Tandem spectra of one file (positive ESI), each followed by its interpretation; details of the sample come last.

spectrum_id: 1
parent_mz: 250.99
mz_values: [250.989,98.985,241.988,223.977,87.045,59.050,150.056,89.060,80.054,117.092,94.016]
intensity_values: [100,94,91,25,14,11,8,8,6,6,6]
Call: Reads as inorganic or metal-containing ion. Retention 222 s.

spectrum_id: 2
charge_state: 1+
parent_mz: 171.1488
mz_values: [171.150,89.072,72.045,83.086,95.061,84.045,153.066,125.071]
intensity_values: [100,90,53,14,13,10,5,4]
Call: Low-mass fragments fit 89.072 C3H9N2O+, 84.045 C4H6NO+, 83.086 C6H11+, 72.045 C3H6NO+. Retention 231 s.

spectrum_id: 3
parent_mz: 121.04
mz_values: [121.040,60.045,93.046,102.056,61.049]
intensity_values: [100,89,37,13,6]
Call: Low-mass fragments fit 93.046 C5H5N2+, 60.045 C2H6NO+. Retention 235 s.

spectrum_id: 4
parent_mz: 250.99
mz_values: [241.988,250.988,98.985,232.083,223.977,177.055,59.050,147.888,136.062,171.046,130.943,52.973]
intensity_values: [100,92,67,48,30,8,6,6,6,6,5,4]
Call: Reads as inorganic or metal-containing ion. This scan alone may not settle the call. Retention 254 s.

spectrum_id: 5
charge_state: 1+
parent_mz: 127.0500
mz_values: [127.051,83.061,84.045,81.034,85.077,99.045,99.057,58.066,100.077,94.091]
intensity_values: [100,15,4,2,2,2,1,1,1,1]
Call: Low-mass fragments fit 99.045 C5H7O2+, 84.045 C4H6NO+, 83.061 C4H7N2+, 81.034 C5H5O+, 58.066 C3H8N+. Retention 232 s.

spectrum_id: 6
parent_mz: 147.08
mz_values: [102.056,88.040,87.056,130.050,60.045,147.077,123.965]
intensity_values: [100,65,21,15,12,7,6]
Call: No annotation. Retention 235 s.

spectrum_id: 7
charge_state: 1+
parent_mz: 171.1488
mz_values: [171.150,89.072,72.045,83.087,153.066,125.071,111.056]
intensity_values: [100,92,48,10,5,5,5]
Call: Low-mass fragments fit 89.072 C3H9N2O+, 83.087 C6H11+, 72.045 C3H6NO+. Retention 252 s.

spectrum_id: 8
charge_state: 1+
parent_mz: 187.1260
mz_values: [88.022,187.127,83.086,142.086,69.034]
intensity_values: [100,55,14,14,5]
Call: Low-mass fragments fit 83.086 C6H11+. Retention 224 s.

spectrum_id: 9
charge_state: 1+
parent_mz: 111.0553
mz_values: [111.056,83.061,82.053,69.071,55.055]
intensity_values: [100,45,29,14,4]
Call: Low-mass fragments fit 83.061 C4H7N2+, 55.055 C4H7+. Retention 236 s.

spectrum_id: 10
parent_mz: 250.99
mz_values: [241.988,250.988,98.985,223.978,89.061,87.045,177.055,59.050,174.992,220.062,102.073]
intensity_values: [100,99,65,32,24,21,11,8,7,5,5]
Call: Reads as inorganic or metal-containing ion. Retention 232 s.

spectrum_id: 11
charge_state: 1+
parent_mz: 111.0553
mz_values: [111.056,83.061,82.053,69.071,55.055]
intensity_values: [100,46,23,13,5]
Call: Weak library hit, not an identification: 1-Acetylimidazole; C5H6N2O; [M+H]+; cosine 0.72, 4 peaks. Low-mass fragments fit 83.061 C4H7N2+, 55.055 C4H7+. Retention 258 s.

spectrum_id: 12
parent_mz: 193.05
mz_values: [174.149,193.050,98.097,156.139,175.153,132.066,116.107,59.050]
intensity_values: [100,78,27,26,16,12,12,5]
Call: Low-mass fragments fit 132.066 C5H10NO3+, 59.050 C3H7O+. Retention 231 s.

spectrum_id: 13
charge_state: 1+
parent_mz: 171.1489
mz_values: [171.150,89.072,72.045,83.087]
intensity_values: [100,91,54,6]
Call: Low-mass fragments fit 89.072 C3H9N2O+, 83.087 C6H11+, 72.045 C3H6NO+. Retention 242 s.

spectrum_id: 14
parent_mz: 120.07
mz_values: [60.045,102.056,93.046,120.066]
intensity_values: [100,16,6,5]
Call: Low-mass fragments fit 93.046 C5H5N2+. Retention 241 s.

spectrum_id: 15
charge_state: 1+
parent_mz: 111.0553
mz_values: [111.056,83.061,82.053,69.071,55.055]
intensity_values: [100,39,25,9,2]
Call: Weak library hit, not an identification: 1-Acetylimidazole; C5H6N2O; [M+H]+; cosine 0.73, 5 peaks. Low-mass fragments fit 83.061 C4H7N2+, 55.055 C4H7+. Retention 225 s.

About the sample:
Acquired on: Q Exactive
Preparation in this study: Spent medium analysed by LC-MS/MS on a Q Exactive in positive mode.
Sample: method: Q Exactive, positive mode, LC-MS/MS; run type: medium control; treatment: no bacteria (control); material: spent medium
Dataset: Avena isolates exudates uptake
Accession: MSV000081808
